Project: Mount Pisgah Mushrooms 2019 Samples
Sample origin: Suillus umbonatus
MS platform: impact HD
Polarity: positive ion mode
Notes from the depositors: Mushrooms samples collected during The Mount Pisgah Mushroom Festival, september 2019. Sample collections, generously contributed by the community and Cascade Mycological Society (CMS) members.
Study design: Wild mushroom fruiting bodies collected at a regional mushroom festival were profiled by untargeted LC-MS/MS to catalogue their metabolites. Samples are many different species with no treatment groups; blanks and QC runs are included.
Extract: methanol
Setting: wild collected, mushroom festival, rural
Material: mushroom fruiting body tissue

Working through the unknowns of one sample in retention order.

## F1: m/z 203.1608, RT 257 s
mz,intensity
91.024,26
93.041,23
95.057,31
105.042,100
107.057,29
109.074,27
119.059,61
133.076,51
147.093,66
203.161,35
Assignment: No formula scored well. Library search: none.

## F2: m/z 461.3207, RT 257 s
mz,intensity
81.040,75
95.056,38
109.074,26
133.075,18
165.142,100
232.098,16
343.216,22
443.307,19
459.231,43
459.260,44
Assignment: No formula scored well. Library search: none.

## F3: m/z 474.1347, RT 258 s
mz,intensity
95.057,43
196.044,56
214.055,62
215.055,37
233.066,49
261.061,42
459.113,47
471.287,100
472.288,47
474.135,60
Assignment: No formula scored well. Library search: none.
